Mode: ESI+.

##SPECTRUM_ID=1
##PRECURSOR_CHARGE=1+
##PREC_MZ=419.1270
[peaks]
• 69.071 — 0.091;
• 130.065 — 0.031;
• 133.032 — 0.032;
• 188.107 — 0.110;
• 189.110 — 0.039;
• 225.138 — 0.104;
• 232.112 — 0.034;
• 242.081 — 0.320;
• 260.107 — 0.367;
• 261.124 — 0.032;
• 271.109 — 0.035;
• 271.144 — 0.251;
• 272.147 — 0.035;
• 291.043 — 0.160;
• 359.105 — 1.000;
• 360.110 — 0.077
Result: Candidate ion formulas, none certain: C20H23N2O6S+, score 0.41. Neutral losses: C2H4O2 to 359.105. Fragments with one fitting formula: 69.071 C5H9+. It comes off at 9.1 min.

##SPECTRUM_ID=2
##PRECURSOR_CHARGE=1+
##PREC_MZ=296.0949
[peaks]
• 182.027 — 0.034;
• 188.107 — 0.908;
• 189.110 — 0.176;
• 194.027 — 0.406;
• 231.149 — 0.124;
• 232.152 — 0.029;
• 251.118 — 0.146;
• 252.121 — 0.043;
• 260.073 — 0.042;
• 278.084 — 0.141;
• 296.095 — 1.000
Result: Candidate ion formulas, none certain: C14H18NO4S+, score 0.48. Neutral losses: H2O to 278.084. It comes off at 9.1 min.

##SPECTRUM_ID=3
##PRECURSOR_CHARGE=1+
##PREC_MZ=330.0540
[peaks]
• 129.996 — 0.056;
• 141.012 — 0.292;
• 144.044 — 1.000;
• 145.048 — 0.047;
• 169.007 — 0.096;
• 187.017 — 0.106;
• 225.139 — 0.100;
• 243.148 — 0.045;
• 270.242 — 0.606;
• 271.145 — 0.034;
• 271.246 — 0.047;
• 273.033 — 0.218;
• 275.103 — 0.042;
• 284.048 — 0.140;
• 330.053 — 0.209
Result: [M+H]+ of C15H11N3O4S, probably Indolokine A3, O=C(O)CNC(=O)c1csc(C(=O)c2c[nH]c3ccccc23)n1. It comes off at 9.1 min.
Chance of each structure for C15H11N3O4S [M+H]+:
Indolokine A3, O=C(O)CNC(=O)c1csc(C(=O)c2c[nH]c3ccccc23)n1, p=0.74
something else, p=0.26
Peaks:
330.053 C15H12N3O4S+ (precursor)
284.048 C14H10N3O2S+
273.033 C13H9N2O3S+
169.007 C6H5N2O2S+
144.044 C9H6NO+ (piece *C(=O)c1c[nH]c2ccccc12)
141.012 C5H5N2OS+
129.996 C4H4NO2S+

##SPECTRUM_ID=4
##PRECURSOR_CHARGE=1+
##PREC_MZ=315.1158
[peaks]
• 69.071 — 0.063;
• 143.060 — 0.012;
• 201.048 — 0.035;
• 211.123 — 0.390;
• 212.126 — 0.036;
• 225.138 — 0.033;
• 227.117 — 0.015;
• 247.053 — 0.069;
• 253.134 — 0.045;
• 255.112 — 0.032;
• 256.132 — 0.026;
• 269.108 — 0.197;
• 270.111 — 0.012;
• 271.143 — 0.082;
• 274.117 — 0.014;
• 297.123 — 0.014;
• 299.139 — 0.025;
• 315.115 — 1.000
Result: Neutral losses: C5H8 to 247.053. Fragments with one fitting formula: 69.071 C5H9+. It comes off at 9.1 min.

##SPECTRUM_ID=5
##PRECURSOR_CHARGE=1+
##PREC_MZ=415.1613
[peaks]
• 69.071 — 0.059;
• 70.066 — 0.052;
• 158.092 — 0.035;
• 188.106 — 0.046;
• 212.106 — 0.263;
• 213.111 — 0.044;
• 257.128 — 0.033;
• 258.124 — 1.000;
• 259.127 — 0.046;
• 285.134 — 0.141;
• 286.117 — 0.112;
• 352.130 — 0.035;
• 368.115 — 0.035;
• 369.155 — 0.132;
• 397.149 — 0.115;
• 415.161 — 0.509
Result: Tentative composition C20H23N4O6+. It comes off at 9.1 min.
Peaks:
415.161 C20H23N4O6+ (precursor)
397.149 C20H21N4O5+
369.155 C19H21N4O4+
286.117 C15H16N3O3+
258.124 C14H16N3O2+
212.106 C14H14NO+
188.106 C12H14NO+
70.066 C4H8N+
69.071 C5H9+

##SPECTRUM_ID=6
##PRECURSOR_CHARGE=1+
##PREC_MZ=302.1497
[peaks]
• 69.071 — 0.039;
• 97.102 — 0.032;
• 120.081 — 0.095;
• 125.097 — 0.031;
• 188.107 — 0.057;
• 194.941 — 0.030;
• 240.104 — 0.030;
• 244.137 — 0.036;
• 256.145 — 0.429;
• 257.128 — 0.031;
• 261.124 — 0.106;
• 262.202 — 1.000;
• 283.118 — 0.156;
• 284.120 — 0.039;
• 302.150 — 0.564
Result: Neutral losses: CH2O2 to 256.145. Fragments with one fitting formula: 120.081 C8H10N+. It comes off at 9.1 min.

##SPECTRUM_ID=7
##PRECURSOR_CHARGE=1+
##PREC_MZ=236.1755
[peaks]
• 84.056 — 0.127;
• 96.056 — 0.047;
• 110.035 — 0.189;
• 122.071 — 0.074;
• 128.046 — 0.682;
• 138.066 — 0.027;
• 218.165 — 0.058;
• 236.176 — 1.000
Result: Tentative composition C13H22N3O+. It comes off at 9.2 min.

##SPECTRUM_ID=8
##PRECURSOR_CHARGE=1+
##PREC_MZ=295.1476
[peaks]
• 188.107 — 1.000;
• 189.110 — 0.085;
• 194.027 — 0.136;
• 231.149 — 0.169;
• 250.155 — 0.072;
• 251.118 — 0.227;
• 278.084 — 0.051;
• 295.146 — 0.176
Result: Candidate ion formulas, none certain: C15H23N2O2S+, score 0.43. It comes off at 9.2 min.

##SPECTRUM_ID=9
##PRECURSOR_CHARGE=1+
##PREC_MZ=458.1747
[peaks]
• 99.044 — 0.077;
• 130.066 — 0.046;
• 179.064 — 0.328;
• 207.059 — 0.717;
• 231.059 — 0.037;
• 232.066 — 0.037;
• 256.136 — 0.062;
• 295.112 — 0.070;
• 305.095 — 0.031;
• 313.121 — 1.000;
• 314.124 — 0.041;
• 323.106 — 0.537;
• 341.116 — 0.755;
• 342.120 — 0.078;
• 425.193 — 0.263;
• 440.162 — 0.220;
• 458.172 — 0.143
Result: Likely formula C23H27N3O5S ([M+H]+, ion C23H28N3O5S+). It comes off at 9.2 min.
Peaks:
458.172 C23H28N3O5S+ (precursor)
440.162 C23H26N3O4S+
425.193 C23H27N3O5+•
341.116 C15H21N2O5S+
323.106 C15H19N2O4S+
256.136 C13H22NO2S+
207.059 C10H11N2OS+
179.064 C9H11N2S+
130.066 C9H8N+
99.044 C5H7O2+

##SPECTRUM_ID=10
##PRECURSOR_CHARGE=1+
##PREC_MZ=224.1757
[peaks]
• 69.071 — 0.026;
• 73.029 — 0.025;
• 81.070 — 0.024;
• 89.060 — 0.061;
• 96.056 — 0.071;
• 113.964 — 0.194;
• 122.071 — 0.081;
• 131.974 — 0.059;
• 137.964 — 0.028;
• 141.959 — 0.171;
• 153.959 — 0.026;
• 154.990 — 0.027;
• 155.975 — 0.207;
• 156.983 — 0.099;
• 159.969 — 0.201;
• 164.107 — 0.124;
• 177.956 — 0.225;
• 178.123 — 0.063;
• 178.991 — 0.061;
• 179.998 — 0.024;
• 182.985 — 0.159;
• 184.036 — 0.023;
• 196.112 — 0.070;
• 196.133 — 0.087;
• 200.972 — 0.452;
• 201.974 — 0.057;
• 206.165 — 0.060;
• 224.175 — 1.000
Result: Neutral losses: H2O to 206.165. Fragments with one fitting formula: 81.070 C6H9+, 69.071 C5H9+. It comes off at 9.2 min.

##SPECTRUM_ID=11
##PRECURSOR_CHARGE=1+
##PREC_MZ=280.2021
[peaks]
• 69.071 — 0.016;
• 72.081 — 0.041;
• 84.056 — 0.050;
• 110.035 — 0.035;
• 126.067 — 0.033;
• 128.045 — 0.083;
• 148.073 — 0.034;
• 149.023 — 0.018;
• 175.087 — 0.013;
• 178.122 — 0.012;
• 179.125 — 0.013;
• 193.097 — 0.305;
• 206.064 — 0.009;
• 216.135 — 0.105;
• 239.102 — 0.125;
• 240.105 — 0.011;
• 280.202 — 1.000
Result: Fragments with one fitting formula: 72.081 C4H10N+, 69.071 C5H9+. It comes off at 9.2 min.

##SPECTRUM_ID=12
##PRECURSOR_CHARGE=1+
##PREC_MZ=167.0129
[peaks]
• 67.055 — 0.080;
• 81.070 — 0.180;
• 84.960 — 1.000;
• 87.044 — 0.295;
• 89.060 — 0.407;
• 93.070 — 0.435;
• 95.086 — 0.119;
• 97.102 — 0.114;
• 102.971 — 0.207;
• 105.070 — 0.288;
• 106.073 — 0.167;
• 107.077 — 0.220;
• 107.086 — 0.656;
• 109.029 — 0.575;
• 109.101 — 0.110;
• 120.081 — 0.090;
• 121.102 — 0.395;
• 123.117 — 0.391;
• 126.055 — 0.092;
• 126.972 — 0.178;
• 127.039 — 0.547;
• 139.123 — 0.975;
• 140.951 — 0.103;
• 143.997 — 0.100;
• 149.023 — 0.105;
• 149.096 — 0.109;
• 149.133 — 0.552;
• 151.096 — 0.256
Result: Fragments with one fitting formula: 87.044 C4H7O2+. It comes off at 9.2 min.

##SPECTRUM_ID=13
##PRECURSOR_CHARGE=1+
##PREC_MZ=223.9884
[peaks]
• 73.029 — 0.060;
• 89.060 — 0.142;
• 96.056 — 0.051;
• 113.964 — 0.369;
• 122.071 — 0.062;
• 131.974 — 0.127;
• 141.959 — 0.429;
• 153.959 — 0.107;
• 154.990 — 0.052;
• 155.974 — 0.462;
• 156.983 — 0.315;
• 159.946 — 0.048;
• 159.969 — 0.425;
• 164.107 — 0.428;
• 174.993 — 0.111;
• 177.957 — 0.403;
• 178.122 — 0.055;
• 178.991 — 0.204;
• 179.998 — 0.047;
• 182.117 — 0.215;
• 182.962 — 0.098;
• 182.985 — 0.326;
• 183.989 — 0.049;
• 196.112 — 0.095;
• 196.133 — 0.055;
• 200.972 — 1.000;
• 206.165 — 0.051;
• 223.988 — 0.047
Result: Reads as inorganic or metal-containing ion. It comes off at 9.2 min.

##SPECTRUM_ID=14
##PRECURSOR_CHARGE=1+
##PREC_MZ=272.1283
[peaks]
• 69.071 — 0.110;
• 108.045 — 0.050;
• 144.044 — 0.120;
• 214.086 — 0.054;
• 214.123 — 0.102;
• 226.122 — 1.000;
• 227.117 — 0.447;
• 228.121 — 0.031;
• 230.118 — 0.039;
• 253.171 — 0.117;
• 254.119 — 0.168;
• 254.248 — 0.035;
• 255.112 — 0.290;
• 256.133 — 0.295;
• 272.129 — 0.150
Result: Likely formula C16H17NO3 ([M+H]+, ion C16H18NO3+). It comes off at 9.2 min.
Peaks:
272.129 C16H18NO3+ (precursor)
254.119 C16H16NO2+
226.122 C15H16NO+
214.123 C14H16NO+
214.086 C13H12NO2+
144.044 C9H6NO+
108.045 C6H6NO+
69.071 C5H9+

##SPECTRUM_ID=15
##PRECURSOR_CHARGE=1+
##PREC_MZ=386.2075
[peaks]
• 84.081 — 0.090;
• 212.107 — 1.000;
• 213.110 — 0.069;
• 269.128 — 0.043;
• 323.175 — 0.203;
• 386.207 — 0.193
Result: Likely formula C21H27N3O4 ([M+H]+, ion C21H28N3O4+). It comes off at 9.2 min.
Peaks:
386.207 C21H28N3O4+ (precursor)
323.175 C20H23N2O2+
269.128 C16H17N2O2+
212.107 C14H14NO+
84.081 C5H10N+

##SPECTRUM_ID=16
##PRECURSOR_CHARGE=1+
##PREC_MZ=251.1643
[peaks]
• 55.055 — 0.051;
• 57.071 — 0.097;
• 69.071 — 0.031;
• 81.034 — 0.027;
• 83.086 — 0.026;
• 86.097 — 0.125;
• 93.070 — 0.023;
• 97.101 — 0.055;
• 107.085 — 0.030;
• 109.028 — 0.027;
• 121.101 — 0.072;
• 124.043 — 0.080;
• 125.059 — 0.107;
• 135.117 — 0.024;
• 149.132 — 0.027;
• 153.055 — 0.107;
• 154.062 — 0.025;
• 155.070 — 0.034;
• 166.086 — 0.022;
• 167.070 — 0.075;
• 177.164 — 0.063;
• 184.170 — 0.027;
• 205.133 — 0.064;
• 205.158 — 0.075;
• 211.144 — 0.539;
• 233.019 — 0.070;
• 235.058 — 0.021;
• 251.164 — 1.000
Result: Neutral losses: CH2O2 to 205.158, C2H2O3 to 177.164. Fragments with one fitting formula: 121.101 C9H13+, 107.085 C8H11+, 97.101 C7H13+, 86.097 C5H12N+, 81.034 C5H5O+, 69.071 C5H9+, 57.071 C4H9+, 55.055 C4H7+. Commonly read as 86.097 (leucine or isoleucine immonium), though other structures fit. It comes off at 9.2 min.

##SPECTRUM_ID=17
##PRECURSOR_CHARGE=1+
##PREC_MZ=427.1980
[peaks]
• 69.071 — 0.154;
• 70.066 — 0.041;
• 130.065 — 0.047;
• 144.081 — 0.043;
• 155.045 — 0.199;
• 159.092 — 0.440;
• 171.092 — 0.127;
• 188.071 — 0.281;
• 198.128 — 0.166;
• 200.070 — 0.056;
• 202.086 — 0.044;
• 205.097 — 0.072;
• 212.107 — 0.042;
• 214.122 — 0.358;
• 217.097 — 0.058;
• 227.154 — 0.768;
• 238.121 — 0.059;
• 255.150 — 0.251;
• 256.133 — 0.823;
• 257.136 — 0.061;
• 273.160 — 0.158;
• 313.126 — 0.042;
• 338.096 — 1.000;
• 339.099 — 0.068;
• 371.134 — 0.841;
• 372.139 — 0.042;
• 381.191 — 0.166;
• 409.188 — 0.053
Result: Neutral losses: CH2O2 to 381.191, C4H8 to 371.134. Fragments with one fitting formula: 171.092 C11H11N2+, 159.092 C10H11N2+, 155.045 C6H7N2O3+, 69.071 C5H9+. Commonly read as 159.092 (tryptophan immonium), though other structures fit. It comes off at 9.2 min.

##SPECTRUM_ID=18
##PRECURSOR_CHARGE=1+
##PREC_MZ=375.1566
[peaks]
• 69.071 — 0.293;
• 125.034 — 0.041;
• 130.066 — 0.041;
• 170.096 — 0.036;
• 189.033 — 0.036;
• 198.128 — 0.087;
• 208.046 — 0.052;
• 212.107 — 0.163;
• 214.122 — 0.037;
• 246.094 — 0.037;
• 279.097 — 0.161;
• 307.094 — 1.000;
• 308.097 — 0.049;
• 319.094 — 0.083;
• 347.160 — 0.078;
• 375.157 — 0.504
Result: Candidate ion formulas, none certain: C20H27N2OS2+, score 0.29; C19H23N2O6+, score 0.12. Neutral losses: C5H8 to 307.094. Fragments with one fitting formula: 69.071 C5H9+. It comes off at 9.2 min.

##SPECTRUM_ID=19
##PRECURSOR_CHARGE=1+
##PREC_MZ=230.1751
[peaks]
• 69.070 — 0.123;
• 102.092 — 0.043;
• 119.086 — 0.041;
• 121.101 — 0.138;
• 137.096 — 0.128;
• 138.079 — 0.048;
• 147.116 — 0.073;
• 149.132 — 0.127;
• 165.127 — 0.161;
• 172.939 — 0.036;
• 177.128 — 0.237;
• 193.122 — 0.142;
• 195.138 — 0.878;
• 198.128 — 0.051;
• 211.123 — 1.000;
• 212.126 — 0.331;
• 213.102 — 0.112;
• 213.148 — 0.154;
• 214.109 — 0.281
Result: The ion is C12H24NO3+. It comes off at 9.2 min.
Peaks:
213.148 C12H21O3+
195.138 C12H19O2+
177.128 C12H17O+
165.127 C11H17O+
149.132 C11H17+
147.116 C11H15+
137.096 C9H13O+
121.101 C9H13+
119.086 C9H11+
102.092 C5H12NO+
69.070 C5H9+

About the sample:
The study covers: Maribacter ulvicola strain DSM 15366, Algoriphagus sp. PR1, Zobellia uliginosa, Labrenzia sp. 011
Study design: Marine bacteria were cultured in marine broth and extracted by solid-phase extraction with stepwise methanol elution (20, 50, 100%). The data are for metabolite profiling of the extracts, with no defined comparison.
Extract: SPE with methanol steps (20, 50, 100%)
Medium: marine broth
Project: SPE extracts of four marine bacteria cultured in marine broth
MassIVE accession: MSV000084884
